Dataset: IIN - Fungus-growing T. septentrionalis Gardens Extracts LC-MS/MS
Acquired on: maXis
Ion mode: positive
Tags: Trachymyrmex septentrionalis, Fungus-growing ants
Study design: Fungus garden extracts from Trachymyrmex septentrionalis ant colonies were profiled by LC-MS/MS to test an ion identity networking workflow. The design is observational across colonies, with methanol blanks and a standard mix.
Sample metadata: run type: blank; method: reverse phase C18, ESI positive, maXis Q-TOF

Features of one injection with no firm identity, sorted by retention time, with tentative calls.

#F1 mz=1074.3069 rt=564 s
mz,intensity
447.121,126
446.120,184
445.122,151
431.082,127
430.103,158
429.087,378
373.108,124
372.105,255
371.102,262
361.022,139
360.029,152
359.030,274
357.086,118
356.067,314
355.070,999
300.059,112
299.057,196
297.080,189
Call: Likely siloxane background ion. This scan alone may not settle the call.

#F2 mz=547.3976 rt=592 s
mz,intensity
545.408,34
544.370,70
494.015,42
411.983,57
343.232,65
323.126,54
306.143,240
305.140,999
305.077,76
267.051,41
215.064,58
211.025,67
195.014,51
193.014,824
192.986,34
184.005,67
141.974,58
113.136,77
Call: Tentatively Tris(2-ethylhexyl)trimellitate, CCCCC(CC)COC(=O)c1ccc(C(=O)OCC(CC)CCCC)c(C(=O)OCC(CC)CCCC)c1 or a related isomer (C33H54O6, [M+H]+). This scan alone may not settle the call.
Candidates for C33H54O6 [M+H]+, with the chance of each: Tris(2-ethylhexyl)trimellitate, CCCCC(CC)COC(=O)c1ccc(C(=O)OCC(CC)CCCC)c(C(=O)OCC(CC)CCCC)c1: 0.53; trioctyl benzene-1,2,4-tricarboxylate, CCCCCCCCOC(=O)c1ccc(C(=O)OCCCCCCCC)c(C(=O)OCCCCCCCC)c1: 0.17; CCCCCC(C)COC(=O)c1ccc(C(=O)OCCC(C)CCCC)c(C(=O)OCCCCC(C)CC)c1: 0.03; other: 0.27
Assigned peaks: 305.140: C17H21O5+; 211.025: C9H7O6+; 193.014: C9H5O5+

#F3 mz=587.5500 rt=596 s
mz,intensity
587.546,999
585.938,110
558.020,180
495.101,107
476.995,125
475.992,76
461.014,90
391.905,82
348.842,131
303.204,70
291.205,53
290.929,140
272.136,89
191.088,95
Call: Ion formula probably C36H72N2NaO2+. This ion alone may not settle the call.

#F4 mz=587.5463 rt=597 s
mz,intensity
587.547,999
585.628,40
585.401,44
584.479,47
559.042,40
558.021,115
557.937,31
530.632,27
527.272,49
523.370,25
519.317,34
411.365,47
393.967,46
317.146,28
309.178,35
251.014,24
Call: Ion formula probably C36H72N2NaO2+. This ion alone may not settle the call.

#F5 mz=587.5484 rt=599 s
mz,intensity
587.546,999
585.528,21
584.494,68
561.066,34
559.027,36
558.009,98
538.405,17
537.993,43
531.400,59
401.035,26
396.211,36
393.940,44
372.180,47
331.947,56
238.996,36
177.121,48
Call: Ion formula probably C36H72N2NaO2+. This ion alone may not settle the call.

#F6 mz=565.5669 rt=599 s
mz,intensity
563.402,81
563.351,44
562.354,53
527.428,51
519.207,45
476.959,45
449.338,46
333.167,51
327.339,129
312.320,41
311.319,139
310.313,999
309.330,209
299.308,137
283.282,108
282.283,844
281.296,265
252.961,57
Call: Ion formula probably C36H73N2O2+. This scan alone may not settle the call.

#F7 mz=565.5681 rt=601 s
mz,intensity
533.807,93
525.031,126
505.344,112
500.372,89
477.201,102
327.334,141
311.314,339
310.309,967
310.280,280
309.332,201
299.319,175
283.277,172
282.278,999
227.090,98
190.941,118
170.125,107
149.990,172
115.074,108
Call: Ion formula probably C36H73N2O2+. This scan alone may not settle the call.
Candidates for C36H72N2O2 [M+H]+, with the chance of each: N-[2-(hexadecanoylamino)ethyl]octadecanamide, CCCCCCCCCCCCCCCCCC(=O)NCCNC(=O)CCCCCCCCCCCCCCC: 0.15; N-[4-(hexadecanoylamino)butyl]hexadecanamide, CCCCCCCCCCCCCCCC(=O)NCCCCNC(=O)CCCCCCCCCCCCCCC: 0.03; other: 0.82
Assigned peaks: 310.309: C20H40NO+; 282.278: C18H36NO+; 115.074: C6H11O2+

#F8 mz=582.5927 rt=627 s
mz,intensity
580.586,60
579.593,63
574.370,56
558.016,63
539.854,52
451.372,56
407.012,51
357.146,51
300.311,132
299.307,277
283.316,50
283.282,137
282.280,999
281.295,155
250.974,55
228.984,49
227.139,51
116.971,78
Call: Tentatively N-[2-(hexadecanoylamino)ethyl]octadecanamide, CCCCCCCCCCCCCCCCCC(=O)NCCNC(=O)CCCCCCCCCCCCCCC or a related isomer (C36H72N2O2, [M+NH4]+). This scan alone may not settle the call.
Candidates for C36H72N2O2 [M+NH4]+, with the chance of each: N-[2-(hexadecanoylamino)ethyl]octadecanamide, CCCCCCCCCCCCCCCCCC(=O)NCCNC(=O)CCCCCCCCCCCCCCC: 0.59; other: 0.41
Assigned peaks: 299.307: C18H39N2O+; 282.280: C18H36NO+; 281.295: C18H37N2+

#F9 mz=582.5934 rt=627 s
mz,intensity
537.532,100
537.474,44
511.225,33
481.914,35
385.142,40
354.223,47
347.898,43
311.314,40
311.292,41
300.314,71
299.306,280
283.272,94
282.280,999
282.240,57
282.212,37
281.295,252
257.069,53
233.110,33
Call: Tentatively N-[2-(hexadecanoylamino)ethyl]octadecanamide, CCCCCCCCCCCCCCCCCC(=O)NCCNC(=O)CCCCCCCCCCCCCCC or a related isomer (C36H72N2O2, [M+NH4]+).
Candidates for C36H72N2O2 [M+NH4]+, with the chance of each: N-[2-(hexadecanoylamino)ethyl]octadecanamide, CCCCCCCCCCCCCCCCCC(=O)NCCNC(=O)CCCCCCCCCCCCCCC: 0.61; other: 0.39
Assigned peaks: 537.532: C34H69N2O2+ (loss of C2H7N); 311.292: C20H39O2+; 299.306: C18H39N2O+; 283.272: C17H35N2O+; 282.280: C18H36NO+; 281.295: C18H37N2+

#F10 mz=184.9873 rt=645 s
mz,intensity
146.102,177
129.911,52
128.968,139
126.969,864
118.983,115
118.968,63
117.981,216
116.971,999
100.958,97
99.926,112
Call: Likely inorganic or metal-containing ion.

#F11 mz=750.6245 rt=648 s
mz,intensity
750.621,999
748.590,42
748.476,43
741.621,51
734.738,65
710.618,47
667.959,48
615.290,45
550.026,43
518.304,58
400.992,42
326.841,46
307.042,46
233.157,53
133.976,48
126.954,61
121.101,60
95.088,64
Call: Ion formula probably C45H84NO7+.

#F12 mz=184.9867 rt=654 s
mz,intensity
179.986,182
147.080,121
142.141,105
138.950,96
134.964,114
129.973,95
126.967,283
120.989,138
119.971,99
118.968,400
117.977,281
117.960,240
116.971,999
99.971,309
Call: Likely inorganic or metal-containing ion.

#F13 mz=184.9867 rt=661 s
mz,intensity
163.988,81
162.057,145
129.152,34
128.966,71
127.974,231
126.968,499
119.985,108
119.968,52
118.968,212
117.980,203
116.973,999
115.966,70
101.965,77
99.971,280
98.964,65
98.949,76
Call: Likely inorganic or metal-containing ion.

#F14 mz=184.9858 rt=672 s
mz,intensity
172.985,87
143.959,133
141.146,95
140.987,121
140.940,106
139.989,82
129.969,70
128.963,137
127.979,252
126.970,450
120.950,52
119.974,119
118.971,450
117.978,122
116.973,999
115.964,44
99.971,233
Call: Likely inorganic or metal-containing ion.

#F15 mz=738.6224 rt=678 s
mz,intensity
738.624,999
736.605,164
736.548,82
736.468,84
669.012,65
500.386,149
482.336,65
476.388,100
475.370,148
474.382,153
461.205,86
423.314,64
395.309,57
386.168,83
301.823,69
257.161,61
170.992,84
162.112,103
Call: Ion formula probably C44H84NO7+.

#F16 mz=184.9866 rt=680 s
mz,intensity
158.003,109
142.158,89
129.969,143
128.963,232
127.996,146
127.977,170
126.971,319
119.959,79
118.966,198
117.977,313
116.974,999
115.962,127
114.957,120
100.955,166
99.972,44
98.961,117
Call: Likely inorganic or metal-containing ion.

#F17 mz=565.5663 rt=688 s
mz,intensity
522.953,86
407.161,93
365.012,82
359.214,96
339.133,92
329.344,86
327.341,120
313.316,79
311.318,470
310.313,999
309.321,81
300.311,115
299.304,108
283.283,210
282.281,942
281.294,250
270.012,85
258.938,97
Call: The ion is C36H73N2O2+. This scan alone may not settle the call.
Assigned peaks: 329.344: C21H45O2+; 299.304: C18H39N2O+; 282.281: C18H36NO+; 281.294: C18H37N2+

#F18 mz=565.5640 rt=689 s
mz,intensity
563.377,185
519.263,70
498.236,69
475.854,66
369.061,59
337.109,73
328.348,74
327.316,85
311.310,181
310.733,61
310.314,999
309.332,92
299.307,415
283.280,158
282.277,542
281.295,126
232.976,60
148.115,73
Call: Ion formula probably C36H73N2O2+. Some main peaks are unassigned, so the spectrum may be mixed.

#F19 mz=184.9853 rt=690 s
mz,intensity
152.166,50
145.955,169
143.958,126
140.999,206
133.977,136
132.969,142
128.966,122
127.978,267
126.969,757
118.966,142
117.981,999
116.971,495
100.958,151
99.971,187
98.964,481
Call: Likely inorganic or metal-containing ion.

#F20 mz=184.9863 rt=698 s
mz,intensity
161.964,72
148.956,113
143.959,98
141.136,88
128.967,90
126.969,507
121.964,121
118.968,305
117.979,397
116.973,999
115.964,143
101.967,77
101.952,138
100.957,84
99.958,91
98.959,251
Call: Likely inorganic or metal-containing ion.

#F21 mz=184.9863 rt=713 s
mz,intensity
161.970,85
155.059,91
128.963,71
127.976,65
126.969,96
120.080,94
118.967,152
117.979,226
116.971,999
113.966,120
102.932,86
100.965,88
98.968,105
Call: Likely inorganic or metal-containing ion.

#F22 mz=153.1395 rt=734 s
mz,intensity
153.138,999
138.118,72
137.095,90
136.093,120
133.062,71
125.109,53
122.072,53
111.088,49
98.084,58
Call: Ion formula probably C9H17N2+. This scan alone may not settle the call.

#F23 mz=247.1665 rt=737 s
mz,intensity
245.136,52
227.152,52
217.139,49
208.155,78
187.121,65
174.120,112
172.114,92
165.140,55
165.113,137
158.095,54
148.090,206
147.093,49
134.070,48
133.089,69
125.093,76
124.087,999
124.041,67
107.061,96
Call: The ion is C12H19N6+. This scan alone may not settle the call.
Assigned peaks: 208.155: C10H18N5+ (loss of C2HN); 165.113: C8H13N4+ (loss of C4H6N2); 124.087: C6H10N3+; 107.061: C6H7N2+

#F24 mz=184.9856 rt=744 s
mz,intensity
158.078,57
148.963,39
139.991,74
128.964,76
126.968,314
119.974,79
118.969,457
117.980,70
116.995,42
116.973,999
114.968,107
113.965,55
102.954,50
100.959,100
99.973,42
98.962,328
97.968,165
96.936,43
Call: Likely inorganic or metal-containing ion.

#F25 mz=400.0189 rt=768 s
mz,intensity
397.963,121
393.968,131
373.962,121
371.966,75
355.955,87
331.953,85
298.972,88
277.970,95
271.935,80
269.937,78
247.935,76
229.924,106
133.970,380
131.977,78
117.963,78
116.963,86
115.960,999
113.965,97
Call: Likely inorganic or metal-containing ion.

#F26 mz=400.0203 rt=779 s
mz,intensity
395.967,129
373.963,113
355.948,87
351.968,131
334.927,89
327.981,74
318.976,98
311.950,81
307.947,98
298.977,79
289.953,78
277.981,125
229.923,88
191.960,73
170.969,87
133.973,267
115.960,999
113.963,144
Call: Likely inorganic or metal-containing ion. This scan alone may not settle the call.
